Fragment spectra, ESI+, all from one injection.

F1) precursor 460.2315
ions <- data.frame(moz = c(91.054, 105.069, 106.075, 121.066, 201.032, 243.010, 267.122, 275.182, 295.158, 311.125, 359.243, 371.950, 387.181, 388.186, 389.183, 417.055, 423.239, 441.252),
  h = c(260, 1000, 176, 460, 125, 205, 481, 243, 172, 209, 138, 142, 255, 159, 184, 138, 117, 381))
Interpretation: By mass alone: 105.069 C8H9+, 91.054 C7H7+. RT 4.9 min.

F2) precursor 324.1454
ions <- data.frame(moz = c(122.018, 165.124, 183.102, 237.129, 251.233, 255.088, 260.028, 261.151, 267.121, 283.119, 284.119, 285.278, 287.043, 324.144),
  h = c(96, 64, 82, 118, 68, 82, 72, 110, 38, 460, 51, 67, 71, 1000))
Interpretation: The ion is C17H18N5O2+. RT 6.0 min.

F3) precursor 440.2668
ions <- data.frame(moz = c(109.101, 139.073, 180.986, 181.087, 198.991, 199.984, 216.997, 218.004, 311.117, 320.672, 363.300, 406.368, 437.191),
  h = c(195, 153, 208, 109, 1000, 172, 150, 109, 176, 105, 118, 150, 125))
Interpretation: Best ion formula, uncertain: C20H42NO7S+. Another ion of the same compound would help confirm this. (p = 0.84). RT 6.1 min.
Peak formulas, by exact mass: m/z 109.101 C8H13+; m/z 181.087 C10H13O3+; m/z 198.991 C4H7O7S+; m/z 311.117 C12H23O7S+ (loss of C8H19N)

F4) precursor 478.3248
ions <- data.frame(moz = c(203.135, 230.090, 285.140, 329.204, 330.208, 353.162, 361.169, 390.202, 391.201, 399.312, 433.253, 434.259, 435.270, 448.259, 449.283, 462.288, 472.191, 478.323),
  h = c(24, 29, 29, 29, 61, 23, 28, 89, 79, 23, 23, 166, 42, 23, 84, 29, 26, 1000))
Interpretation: Best ion formula, uncertain: C33H40N3+. This scan alone may not settle the call. RT 6.3 min.

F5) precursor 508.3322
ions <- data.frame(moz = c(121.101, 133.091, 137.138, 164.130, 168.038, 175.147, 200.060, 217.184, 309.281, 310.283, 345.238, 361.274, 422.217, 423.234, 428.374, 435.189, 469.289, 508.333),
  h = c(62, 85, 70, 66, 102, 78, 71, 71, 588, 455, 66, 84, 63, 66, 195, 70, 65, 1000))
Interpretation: Losses from the precursor: SO3 to 428.374. By mass alone: 121.101 C9H13+. RT 6.4 min.

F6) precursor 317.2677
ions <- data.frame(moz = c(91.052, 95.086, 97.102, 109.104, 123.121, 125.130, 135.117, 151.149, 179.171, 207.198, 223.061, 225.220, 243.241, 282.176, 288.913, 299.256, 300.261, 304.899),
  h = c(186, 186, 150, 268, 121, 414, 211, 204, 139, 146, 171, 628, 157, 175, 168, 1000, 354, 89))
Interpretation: Tentatively the lipid MG 15:0 (C18H36O4, [M+H]+). RT 6.7 min.

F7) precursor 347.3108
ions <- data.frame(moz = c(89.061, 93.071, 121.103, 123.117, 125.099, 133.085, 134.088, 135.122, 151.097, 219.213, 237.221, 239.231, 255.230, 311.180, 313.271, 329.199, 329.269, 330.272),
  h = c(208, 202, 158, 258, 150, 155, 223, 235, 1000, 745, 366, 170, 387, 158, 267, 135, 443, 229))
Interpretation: By mass alone: 123.117 C9H15+, 89.061 C4H9O2+. RT 6.7 min.

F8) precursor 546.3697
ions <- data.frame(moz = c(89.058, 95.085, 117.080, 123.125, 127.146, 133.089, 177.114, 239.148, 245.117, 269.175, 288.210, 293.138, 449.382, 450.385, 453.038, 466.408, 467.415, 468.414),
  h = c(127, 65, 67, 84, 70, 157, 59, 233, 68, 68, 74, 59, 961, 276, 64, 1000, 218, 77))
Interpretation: The ion is C25H56NO9S+. RT 7.2 min.

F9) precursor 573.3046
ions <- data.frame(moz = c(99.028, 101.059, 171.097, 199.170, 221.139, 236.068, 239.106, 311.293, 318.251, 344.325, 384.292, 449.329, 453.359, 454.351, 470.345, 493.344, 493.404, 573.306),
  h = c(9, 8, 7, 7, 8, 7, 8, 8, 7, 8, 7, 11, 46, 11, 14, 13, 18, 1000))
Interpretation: Not annotated. RT 7.2 min.

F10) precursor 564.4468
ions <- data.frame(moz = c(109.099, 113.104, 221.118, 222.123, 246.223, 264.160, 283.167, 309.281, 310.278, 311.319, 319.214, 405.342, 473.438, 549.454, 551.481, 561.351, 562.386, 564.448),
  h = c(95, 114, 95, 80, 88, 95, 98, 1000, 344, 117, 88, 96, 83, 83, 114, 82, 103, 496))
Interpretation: Best ion formula, uncertain: C30H62NO8+. This scan alone may not settle the call. RT 7.8 min.

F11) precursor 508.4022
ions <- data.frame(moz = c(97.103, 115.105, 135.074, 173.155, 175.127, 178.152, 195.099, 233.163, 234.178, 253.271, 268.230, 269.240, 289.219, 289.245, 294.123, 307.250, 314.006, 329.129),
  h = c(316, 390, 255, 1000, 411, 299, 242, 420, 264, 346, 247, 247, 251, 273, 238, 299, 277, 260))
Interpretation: Unassigned. RT 8.0 min.

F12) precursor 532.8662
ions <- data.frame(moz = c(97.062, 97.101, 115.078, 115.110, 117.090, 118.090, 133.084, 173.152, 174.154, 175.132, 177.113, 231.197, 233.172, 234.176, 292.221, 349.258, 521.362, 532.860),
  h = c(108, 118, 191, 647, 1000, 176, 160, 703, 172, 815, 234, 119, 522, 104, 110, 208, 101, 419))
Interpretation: By mass alone: 97.101 C7H13+. RT 8.1 min.

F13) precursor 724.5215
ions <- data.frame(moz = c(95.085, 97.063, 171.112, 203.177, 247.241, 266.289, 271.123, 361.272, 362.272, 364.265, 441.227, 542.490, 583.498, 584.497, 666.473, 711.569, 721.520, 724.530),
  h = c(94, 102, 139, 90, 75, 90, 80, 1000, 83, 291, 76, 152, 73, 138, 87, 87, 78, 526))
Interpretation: Tentatively the lipid PE O-36:5 (C41H74NO7P, [M+H]+). (p = 0.58). RT 8.3 min.
Peak formulas, by exact mass: m/z 95.085 C7H11+; m/z 247.241 C18H31+; m/z 361.272 C23H37O3+; m/z 364.265 C25H34NO+; m/z 542.490 C36H64NO2+ (loss of C5H11O5P); m/z 724.530 C41H75NO7P+ precursor

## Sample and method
Source: Homo sapiens
Instrument: maXis
Preparation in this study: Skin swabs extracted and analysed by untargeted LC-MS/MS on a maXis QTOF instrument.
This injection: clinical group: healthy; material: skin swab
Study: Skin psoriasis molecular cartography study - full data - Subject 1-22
